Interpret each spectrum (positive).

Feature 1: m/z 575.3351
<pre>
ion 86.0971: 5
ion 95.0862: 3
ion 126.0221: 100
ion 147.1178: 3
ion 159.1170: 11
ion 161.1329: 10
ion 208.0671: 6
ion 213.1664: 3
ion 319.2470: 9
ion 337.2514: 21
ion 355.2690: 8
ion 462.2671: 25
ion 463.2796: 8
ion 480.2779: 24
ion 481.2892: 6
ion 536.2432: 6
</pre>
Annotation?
Best ion formula, uncertain: C34H48NaO6+. Another ion of the same compound would help confirm this. Some main peaks are unassigned, so the spectrum may be mixed. It comes off at 3.3 min.

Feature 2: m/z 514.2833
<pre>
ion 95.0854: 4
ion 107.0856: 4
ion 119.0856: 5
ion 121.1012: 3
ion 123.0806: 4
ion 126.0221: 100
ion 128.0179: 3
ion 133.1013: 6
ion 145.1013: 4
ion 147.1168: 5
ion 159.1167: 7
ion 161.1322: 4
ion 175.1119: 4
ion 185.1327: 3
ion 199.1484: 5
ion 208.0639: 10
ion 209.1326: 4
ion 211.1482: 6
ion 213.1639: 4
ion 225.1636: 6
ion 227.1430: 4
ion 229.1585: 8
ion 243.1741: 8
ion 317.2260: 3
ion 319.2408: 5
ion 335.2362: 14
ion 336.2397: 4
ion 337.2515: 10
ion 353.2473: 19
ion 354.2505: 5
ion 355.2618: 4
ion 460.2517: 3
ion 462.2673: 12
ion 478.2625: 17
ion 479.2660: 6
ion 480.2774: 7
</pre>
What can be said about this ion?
Likely formula C26H43NO7S ([M+H]+, ion C26H44NO7S+). (p = 0.90). It comes off at 3.4 min.
Peak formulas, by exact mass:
95.0854 C7H11+
107.0856 C8H11+
119.0856 C9H11+
126.0221 C2H8NO3S+
133.1013 C10H13+
145.1013 C11H13+
147.1168 C11H15+
159.1167 C12H15+
161.1322 C12H17+
175.1119 C12H15O+
199.1484 C15H19+
208.0639 C7H14NO4S+
209.1326 C16H17+
211.1482 C16H19+
213.1639 C16H21+
225.1636 C17H21+
227.1430 C16H19O+
229.1585 C16H21O+
243.1741 C17H23O+
319.2408 C24H31+
335.2362 C24H31O+
337.2515 C24H33O+
353.2473 C24H33O2+
478.2625 C26H40NO5S+ (2 H2O lost)
Possible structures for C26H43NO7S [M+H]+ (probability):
7-oxo-taurodeoxycholate, CC(CCC(=O)NCCS(=O)(=O)O)C1CCC2C3C(=O)CC4CC(O)CCC4(C)C3CC(O)C12C (0.07)
CC(CCC(=O)NCCS(=O)(=O)O)C1CCC2C3C(=O)C(O)C4CC(O)CCC4(C)C3CCC12C (in silico) (0.06)
other (0.87)

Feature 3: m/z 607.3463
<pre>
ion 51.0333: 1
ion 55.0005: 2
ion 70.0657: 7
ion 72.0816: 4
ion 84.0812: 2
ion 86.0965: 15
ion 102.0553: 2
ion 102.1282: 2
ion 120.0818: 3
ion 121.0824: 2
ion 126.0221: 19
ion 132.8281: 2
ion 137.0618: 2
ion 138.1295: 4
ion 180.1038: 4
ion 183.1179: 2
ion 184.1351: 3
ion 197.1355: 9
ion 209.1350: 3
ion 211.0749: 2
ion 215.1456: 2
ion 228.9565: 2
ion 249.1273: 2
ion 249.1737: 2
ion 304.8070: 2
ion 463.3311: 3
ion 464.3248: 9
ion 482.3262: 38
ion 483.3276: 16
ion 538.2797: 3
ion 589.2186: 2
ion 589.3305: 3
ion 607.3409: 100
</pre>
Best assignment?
Low-mass fragments fit 120.0818 C8H10N+, 102.1282 C6H16N+, 86.0965 C5H12N+, 84.0812 C5H10N+, 72.0816 C4H10N+, 70.0657 C4H8N+. Possible markers: 86.0965 (leucine or isoleucine immonium), 70.0657 (proline immonium). It comes off at 3.4 min.

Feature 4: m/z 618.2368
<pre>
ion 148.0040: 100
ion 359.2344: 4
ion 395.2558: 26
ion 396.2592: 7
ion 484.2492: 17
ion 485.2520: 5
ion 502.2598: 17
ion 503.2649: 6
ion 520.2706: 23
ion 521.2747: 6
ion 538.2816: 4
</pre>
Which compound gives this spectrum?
[M+Na]+ of C26H45NO10S2; a weak lead is 3-Sulfocholyltaurine, CC(CCC(=O)NCCS(=O)(=O)O)C1CCC2C3C(O)CC4CC(OS(=O)(=O)O)CCC4(C)C3CC(O)C12C or something close to it. Class: Steroids and steroid derivatives. (p = 0.52). It comes off at 3.4 min.
Peak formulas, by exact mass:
520.2706 C26H43NNaO6S+ (H2O4S lost)
538.2816 C26H45NNaO7S+ (SO3 lost)
Possible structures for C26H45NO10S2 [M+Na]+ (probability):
3-Sulfocholyltaurine, CC(CCC(=O)NCCS(=O)(=O)O)C1CCC2C3C(O)CC4CC(OS(=O)(=O)O)CCC4(C)C3CC(O)C12C (0.14)
CC(CCC(=O)NCCS(=O)(=O)O)C1CCC2C3C(OS(=O)(=O)O)CC4CC(O)CCC4(C)C3CC(O)C12C (0.09)
CC(CCC(=O)NCCS(=O)(=O)O)C1CCC2C3C(OS(=O)(=O)O)C(O)C4CC(O)CCC4(C)C3CCC12C (0.07)
other (0.70)

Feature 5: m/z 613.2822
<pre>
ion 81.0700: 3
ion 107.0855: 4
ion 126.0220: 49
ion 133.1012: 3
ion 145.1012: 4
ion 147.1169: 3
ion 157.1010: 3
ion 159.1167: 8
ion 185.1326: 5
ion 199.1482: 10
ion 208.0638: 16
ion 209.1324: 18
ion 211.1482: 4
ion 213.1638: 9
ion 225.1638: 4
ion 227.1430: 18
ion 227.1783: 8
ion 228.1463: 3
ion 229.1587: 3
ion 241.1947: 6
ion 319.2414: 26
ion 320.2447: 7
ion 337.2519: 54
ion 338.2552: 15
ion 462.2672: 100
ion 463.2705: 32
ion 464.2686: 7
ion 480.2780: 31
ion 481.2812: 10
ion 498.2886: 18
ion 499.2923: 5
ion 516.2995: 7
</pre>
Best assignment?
[M+NH4]+ of C26H45NO10S2; a weak lead is 3-Sulfocholyltaurine, CC(CCC(=O)NCCS(=O)(=O)O)C1CCC2C3C(O)CC4CC(OS(=O)(=O)O)CCC4(C)C3CC(O)C12C or something close to it. Class: Steroids and steroid derivatives. (p = 0.52). It comes off at 3.4 min.
Peak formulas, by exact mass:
126.0220 C2H8NO3S+
159.1167 C12H15+
185.1326 C14H17+
199.1482 C15H19+
208.0638 C7H14NO4S+
211.1482 C16H19+
213.1638 C16H21+
225.1638 C17H21+
227.1430 C16H19O+
227.1783 C17H23+
241.1947 C18H25+
462.2672 C22H40NO9+
464.2686 C22H42NO7S+
498.2886 C23H48NO6S2+
516.2995 C26H46NO7S+ (H3NO3S lost)
Possible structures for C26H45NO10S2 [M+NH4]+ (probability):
3-Sulfocholyltaurine, CC(CCC(=O)NCCS(=O)(=O)O)C1CCC2C3C(O)CC4CC(OS(=O)(=O)O)CCC4(C)C3CC(O)C12C (0.28)
CC(CCC(=O)NCCS(=O)(=O)O)C1CCC2C3C(OS(=O)(=O)O)CC4CC(O)CCC4(C)C3CC(O)C12C (0.14)
CC(CCC(=O)NCCS(=O)(=O)O)C1CCC2C3C(O)CC4CC(O)CCC4(C)C3CC(OS(=O)(=O)O)C12C (in silico) (0.03)
other (0.55)

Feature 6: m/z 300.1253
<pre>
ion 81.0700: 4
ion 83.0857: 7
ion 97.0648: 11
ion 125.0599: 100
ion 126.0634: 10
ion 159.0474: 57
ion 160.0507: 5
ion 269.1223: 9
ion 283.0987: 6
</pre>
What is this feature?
Tentative formulas, best first: C14H22NO4S+ 0.50. If right, neutral C14H21NO4S, [M+H]+. If C14H22NO4S+: assigned ions: 283.0987 C14H19O4S+, 159.0474 C7H11O2S+, 125.0599 C7H9O2+, 97.0648 C6H9O+, 83.0857 C6H11+. It comes off at 3.3 min.

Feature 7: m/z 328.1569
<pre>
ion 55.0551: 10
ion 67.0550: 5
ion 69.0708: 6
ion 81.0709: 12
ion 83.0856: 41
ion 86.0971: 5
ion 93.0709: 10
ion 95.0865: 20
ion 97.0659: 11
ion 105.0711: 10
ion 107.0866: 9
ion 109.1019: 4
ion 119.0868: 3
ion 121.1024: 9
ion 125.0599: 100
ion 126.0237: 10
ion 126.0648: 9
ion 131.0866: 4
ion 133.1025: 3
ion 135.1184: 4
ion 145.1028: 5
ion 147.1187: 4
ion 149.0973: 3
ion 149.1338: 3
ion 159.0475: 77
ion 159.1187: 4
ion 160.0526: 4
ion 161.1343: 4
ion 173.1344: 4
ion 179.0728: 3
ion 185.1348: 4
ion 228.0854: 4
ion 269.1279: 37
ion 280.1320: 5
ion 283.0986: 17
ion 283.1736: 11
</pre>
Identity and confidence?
Best ion formula, uncertain: C16H26NO4S+. (p = 0.52). It comes off at 3.3 min.
Peak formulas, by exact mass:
55.0551 C4H7+
67.0550 C5H7+
69.0708 C5H9+
81.0709 C6H9+
83.0856 C6H11+
86.0971 C5H12N+
93.0709 C7H9+
95.0865 C7H11+
97.0659 C6H9O+
107.0866 C8H11+
109.1019 C8H13+
121.1024 C9H13+
125.0599 C7H9O2+
159.0475 C7H11O2S+
283.0986 C14H19O4S+ (C2H7N lost)

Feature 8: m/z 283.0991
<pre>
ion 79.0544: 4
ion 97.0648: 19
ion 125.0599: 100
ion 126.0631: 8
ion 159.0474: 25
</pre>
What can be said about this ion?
Best ion formula, uncertain: C14H19O4S+. (p = 0.70). It comes off at 3.3 min.
Peak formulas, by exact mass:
97.0648 C6H9O+
125.0599 C7H9O2+
159.0474 C7H11O2S+

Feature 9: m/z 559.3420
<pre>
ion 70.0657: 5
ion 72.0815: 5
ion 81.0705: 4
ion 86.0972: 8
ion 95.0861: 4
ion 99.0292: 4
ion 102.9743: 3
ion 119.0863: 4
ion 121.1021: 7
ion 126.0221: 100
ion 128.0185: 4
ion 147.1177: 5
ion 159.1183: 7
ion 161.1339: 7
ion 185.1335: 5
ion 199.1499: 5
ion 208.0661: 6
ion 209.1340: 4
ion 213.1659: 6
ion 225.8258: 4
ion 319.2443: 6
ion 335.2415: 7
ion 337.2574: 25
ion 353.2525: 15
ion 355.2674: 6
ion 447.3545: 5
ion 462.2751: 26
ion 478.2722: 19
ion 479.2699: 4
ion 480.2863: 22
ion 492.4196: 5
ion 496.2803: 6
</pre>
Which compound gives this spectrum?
Best ion formula, uncertain: C28H51N2O7S+. (p = 0.59). It comes off at 3.3 min.
Peak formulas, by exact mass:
70.0657 C4H8N+
72.0815 C4H10N+
86.0972 C5H12N+
95.0861 C7H11+
119.0863 C9H11+
121.1021 C9H13+
126.0221 C2H8NO3S+
147.1177 C11H15+
185.1335 C14H17+
209.1340 C16H17+
213.1659 C13H25S+
319.2443 C21H35S+
355.2674 C21H39O2S+
Possible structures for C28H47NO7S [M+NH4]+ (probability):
CC(CCC(=O)NCCS(=O)(=O)O)C1CCC2C3C(=O)CC4CC(OCCO)CCC4(C)C3CCC12C (in silico) (0.11)
other (0.89)

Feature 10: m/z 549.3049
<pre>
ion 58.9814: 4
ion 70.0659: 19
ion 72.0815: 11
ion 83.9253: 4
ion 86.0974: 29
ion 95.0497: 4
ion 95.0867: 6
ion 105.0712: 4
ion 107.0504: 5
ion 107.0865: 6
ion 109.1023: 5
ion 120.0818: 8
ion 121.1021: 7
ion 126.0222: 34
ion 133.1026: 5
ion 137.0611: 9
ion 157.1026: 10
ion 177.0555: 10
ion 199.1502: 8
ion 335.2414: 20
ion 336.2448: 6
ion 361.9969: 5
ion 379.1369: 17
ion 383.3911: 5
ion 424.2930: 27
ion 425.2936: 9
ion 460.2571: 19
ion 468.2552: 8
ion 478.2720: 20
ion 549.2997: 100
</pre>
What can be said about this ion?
Low-mass fragments fit 121.1021 C9H13+, 120.0818 C8H10N+, 109.1023 C8H13+, 107.0865 C8H11+, 107.0504 C7H7O+, 95.0867 C7H11+, 95.0497 C6H7O+, 86.0974 C5H12N+, 72.0815 C4H10N+, 70.0659 C4H8N+. Possible markers: 120.0818 (phenylalanine immonium), 86.0974 (leucine or isoleucine immonium), 70.0659 (proline immonium). It comes off at 3.2 min.

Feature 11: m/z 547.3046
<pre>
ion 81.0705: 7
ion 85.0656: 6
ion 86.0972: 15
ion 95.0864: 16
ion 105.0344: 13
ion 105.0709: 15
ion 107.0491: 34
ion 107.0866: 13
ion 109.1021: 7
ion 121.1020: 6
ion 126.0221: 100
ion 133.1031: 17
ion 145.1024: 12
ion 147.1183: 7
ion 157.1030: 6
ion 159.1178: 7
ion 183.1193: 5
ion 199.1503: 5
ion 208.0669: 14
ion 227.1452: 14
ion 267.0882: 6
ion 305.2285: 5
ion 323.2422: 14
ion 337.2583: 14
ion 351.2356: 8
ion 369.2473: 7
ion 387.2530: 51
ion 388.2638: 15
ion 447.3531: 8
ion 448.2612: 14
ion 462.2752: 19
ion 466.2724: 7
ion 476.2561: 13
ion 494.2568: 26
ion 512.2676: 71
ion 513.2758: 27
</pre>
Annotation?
Best ion formula, uncertain: C26H47N2O8S+. Another ion of the same compound would help confirm this. (p = 0.73). It comes off at 3.4 min.
Peak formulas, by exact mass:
81.0705 C6H9+
85.0656 C5H9O+
86.0972 C5H12N+
95.0864 C7H11+
105.0344 C7H5O+
105.0709 C8H9+
107.0491 C7H7O+
107.0866 C8H11+
109.1021 C8H13+
121.1020 C9H13+
126.0221 C2H8NO3S+
145.1024 C11H13+
159.1178 C12H15+
183.1193 C11H19S+
199.1503 C12H23S+
208.0669 C10H12N2OS+•
227.1452 C13H23OS+
387.2530 C24H35O4+
476.2561 C22H40N2O7S+•
494.2568 C26H40NO6S+ (2 H2O + NH3 lost)
512.2676 C26H42NO7S+ (H2O + NH3 lost)
513.2758 C26H43NO7S+•

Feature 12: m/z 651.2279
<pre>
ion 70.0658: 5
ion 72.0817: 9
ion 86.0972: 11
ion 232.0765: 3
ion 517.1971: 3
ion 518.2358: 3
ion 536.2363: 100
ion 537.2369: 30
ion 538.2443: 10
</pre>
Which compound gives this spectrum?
Low-mass fragments fit 86.0972 C5H12N+, 72.0817 C4H10N+, 70.0658 C4H8N+. It comes off at 3.4 min.

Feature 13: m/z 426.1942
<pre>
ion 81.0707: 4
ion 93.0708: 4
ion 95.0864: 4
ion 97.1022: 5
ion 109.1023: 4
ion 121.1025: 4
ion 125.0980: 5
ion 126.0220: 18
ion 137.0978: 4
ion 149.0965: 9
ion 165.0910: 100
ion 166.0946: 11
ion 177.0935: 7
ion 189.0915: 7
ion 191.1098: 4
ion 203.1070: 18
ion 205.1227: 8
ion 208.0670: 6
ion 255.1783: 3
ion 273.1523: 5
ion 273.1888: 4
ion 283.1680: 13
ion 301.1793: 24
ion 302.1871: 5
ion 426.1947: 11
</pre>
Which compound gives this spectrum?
Likely formula C21H31NO6S ([M+H]+, ion C21H32NO6S+). (p = 0.83). It comes off at 3.4 min.
Peak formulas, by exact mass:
93.0708 C7H9+
95.0864 C7H11+
97.1022 C7H13+
126.0220 C2H8NO3S+
149.0965 C10H13O+
165.0910 C10H13O2+
177.0935 C8H17O2S+
189.0915 C12H13O2+
203.1070 C13H15O2+
205.1227 C13H17O2+
273.1523 C14H25O3S+
273.1888 C15H29O2S+
283.1680 C19H23O2+
301.1793 C19H25O3+
426.1947 precursor

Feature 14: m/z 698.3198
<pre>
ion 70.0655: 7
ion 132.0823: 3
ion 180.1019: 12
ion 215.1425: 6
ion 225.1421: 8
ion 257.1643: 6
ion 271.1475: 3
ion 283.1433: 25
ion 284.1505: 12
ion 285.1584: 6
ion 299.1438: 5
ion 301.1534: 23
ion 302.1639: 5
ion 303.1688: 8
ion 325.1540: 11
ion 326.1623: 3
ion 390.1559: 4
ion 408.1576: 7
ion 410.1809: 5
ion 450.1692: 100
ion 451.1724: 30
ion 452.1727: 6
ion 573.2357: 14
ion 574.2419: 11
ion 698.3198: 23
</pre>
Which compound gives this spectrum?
Likely formula C35H47N5O8S ([M+H]+, ion C35H48N5O8S+). (p = 0.85). It comes off at 3.3 min.
Peak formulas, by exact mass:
70.0655 C4H8N+
180.1019 C10H14NO2+
215.1425 C15H19O+
225.1421 C12H21N2S+
257.1643 C16H21N2O+
573.2357 C28H37N4O7S+
574.2419 C33H36NO8+
698.3198 precursor

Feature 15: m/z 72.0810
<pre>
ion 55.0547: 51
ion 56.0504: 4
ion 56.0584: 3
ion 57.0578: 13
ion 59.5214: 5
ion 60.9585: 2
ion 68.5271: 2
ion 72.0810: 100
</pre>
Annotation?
Best ion formula, uncertain: C4H10N+. (p = 0.87). It comes off at 3.3 min.
Peak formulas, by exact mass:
55.0547 C4H7+ (NH3 lost)
56.0504 C3H6N+ (CH4 lost)
72.0810 precursor

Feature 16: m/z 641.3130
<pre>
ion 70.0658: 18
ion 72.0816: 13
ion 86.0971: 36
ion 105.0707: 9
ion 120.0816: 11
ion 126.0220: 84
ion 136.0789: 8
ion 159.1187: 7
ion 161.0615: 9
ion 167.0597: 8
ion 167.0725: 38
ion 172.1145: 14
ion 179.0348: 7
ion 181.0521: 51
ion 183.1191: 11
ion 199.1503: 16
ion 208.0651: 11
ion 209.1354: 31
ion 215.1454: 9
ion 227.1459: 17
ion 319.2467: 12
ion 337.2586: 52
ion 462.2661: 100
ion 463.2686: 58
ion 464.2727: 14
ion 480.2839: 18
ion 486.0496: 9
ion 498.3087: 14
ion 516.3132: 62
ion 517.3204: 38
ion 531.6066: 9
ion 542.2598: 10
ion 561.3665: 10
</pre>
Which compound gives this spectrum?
Low-mass fragments fit 120.0816 C8H10N+, 105.0707 C8H9+, 86.0971 C5H12N+, 72.0816 C4H10N+, 70.0658 C4H8N+. Possible markers: 86.0971 (leucine or isoleucine immonium), 70.0658 (proline immonium). It comes off at 3.4 min.

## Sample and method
Organism or sample type: Mus musculus
Instrument: Q-Exactive
Preparation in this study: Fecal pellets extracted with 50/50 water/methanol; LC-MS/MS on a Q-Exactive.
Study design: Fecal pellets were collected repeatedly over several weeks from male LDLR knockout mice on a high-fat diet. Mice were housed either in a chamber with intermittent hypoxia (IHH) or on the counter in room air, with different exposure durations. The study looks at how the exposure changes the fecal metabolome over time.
Genotype: LDLR knockout
Latitude and longitude as deposited: 32.84 N, 117.26 W
Dose: 4 weeks
Cage: 9
Medium: high-fat diet
Setting: In chamber
Material: feces
Extract: 50/50 water/methanol
Treatment: intermittent hypoxia (IHH)
Time: collection 7
Study: Mouse Fecal Metabolites
